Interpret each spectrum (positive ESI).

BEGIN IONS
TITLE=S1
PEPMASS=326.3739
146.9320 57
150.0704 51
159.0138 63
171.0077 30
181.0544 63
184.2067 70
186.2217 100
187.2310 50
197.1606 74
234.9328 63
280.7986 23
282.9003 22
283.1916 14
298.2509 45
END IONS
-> Best ion formula, uncertain: C22H48N+. This scan alone may not settle the call. Some main peaks are unassigned, so the spectrum may be mixed. Retention time: 6.2 min.

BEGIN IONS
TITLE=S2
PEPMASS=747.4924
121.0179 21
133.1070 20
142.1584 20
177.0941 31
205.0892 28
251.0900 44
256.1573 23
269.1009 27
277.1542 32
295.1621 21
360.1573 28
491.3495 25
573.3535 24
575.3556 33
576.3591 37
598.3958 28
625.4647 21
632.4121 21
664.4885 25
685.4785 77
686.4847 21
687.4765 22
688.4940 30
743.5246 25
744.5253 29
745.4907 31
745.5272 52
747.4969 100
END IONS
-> Precursor loses C2H4O2 to 687.4765. By mass alone: 142.1584 C9H20N+. Formula: undetermined. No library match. Retention time: 8.0 min.

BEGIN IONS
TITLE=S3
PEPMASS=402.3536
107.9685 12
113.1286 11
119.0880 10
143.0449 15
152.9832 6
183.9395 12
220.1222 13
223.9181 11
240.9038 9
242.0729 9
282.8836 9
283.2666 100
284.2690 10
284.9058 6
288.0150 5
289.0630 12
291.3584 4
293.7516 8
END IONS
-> Best ion formula, uncertain: C23H48NO4+. This scan alone may not settle the call. Retention time: 5.9 min.

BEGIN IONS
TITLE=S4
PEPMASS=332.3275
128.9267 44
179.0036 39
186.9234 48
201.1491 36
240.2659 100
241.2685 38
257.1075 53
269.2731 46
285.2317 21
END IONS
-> Best ion formula, uncertain: C23H42N+. This scan alone may not settle the call. Some main peaks are unassigned, so the spectrum may be mixed. Retention time: 6.0 min.

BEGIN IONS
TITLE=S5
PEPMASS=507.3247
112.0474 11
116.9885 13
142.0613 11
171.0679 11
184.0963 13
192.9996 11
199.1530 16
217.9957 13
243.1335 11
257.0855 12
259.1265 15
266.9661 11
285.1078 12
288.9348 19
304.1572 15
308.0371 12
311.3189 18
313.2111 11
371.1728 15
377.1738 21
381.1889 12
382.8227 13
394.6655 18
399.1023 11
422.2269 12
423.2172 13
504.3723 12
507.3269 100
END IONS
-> Best ion formula, uncertain: C29H47O7+. This scan alone may not settle the call. Some main peaks are unassigned, so the spectrum may be mixed. Retention time: 6.3 min.

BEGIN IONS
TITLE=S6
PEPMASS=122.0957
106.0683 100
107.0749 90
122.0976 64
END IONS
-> The ion is C8H12N+. This scan alone may not settle the call. Retention time: 7.8 min.

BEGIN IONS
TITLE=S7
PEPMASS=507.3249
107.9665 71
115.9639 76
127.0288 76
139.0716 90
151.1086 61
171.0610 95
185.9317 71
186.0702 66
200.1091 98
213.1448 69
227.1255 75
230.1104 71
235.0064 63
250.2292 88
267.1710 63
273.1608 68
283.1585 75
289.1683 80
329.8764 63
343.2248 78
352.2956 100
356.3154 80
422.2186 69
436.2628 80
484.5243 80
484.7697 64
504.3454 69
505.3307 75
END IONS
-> Best ion formula, uncertain: C29H47O7+. This scan alone may not settle the call. Retention time: 6.3 min.

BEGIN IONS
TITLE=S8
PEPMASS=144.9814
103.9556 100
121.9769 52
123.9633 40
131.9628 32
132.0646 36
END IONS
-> Best ion formula, uncertain: C5H2N2NaS+. This scan alone may not settle the call. Some main peaks are unassigned, so the spectrum may be mixed. Retention time: 7.2 min.

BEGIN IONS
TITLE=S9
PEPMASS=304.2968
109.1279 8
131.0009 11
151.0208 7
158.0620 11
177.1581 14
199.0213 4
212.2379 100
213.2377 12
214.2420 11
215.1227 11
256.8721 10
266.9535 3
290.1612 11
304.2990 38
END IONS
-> The ion is C21H38N+. Class: Benzene and substituted derivatives. This scan alone may not settle the call. Retention time: 5.6 min.
Assigned peaks: 304.2990 = C21H38N+ precursor; 212.2379 = C14H30N+ (C7H8 lost)

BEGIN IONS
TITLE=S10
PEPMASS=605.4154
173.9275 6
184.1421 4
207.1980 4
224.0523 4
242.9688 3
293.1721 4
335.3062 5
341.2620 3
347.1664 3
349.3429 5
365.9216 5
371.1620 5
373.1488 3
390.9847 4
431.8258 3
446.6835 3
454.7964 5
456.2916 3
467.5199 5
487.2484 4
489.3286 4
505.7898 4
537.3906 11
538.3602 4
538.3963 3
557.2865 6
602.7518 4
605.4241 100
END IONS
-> Best ion formula, uncertain: C30H62NaO10+. Another ion of the same compound would help confirm this. Retention time: 6.5 min.

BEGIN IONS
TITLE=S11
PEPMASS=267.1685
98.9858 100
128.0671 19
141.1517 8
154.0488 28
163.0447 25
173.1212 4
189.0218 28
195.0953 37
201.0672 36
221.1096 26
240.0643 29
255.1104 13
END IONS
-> The ion is C12H28O4P+. This scan alone may not settle the call. Some main peaks are unassigned, so the spectrum may be mixed. Retention time: 5.9 min.

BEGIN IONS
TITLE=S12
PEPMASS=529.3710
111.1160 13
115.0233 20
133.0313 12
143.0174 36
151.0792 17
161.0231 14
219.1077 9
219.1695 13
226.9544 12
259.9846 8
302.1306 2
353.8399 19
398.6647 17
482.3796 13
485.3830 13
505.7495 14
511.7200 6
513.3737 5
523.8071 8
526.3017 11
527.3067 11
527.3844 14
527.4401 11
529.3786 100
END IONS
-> Precursor loses CO2 to 485.3830. By mass alone: 111.1160 C8H15+. Formula: undetermined. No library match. Retention time: 7.5 min.

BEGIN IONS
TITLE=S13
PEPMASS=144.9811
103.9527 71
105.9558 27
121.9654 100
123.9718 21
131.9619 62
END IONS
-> Best ion formula, uncertain: C2H7ClO3P+. Some main peaks are unassigned, so the spectrum may be mixed. Retention time: 7.8 min.

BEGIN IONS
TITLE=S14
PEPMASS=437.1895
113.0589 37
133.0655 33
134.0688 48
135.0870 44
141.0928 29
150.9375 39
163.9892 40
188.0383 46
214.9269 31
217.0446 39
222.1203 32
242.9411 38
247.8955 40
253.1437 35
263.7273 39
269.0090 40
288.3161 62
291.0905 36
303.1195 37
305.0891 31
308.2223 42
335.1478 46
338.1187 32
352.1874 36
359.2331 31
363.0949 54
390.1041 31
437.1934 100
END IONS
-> Best ion formula, uncertain: C24H30NaO6+. Another ion of the same compound would help confirm this. Some main peaks are unassigned, so the spectrum may be mixed. Retention time: 5.6 min.

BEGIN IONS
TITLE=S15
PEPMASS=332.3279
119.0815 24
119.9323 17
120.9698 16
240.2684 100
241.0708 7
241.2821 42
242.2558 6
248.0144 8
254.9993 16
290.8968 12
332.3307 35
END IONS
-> [M]+ of C23H42N; a weak lead is Benzyl-dimethyl-tetradecylammonium, CCCCCCCCCCCCCC[N+](C)(C)Cc1ccccc1 or something close to it. Retention time: 6.0 min.

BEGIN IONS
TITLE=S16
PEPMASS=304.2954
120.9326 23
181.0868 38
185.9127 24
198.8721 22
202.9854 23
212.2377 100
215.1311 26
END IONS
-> Best ion formula, uncertain: C21H38N+. This scan alone may not settle the call. Some main peaks are unassigned, so the spectrum may be mixed. Retention time: 7.0 min.

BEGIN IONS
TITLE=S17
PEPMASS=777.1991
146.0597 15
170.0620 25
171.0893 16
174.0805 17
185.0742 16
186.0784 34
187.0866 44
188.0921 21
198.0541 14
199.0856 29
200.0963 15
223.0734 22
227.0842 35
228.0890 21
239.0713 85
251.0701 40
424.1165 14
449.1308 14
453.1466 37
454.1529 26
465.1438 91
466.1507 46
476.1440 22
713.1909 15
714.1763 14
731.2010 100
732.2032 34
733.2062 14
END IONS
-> Precursor loses CH2O2 to 731.2010, CH2O2 + H2O to 713.1909. Formula: undetermined. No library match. Retention time: 5.8 min.

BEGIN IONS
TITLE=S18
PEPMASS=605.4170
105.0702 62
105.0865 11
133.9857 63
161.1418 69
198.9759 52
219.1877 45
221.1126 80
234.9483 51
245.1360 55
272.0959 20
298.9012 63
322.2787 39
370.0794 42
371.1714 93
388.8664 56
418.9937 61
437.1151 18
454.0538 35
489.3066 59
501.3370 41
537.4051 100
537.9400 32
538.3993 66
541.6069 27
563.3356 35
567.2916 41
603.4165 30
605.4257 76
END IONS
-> Best ion formula, uncertain: C30H62NaO10+. Another ion of the same compound would help confirm this. Some main peaks are unassigned, so the spectrum may be mixed. Retention time: 6.4 min.

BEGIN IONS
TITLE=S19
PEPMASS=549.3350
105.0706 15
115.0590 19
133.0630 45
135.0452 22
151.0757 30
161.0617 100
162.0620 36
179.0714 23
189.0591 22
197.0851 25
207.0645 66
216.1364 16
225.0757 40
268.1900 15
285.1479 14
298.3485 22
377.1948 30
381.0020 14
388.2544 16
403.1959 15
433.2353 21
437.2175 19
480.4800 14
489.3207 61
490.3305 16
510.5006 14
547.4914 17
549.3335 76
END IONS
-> Precursor loses C2H4O2 to 489.3207. Candidate ion formulas, none certain: C30H49N2O5S+ (92% of fragment height). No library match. Retention time: 7.7 min.

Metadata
Instrument: maXis
Preparation in this study: Compounds diluted from 10 mM DMSO stock to 10 µM in methanol; Kinetex C18 column, 7 min water-acetonitrile gradient with 0.1% formic acid; maXis qTOF, positive ESI, data-dependent MS/MS.
Study design: Spectral library of NIH Natural Product Library compounds, each acquired as a single pure compound at 10 µM in methanol by LC-MS/MS. There is no biological comparison; the runs serve as reference spectra.
Method: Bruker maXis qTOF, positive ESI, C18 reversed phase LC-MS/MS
Run type: standard
Material: natural product library compound MLS001140964
Data set: NIH Natural Products Library
Accession: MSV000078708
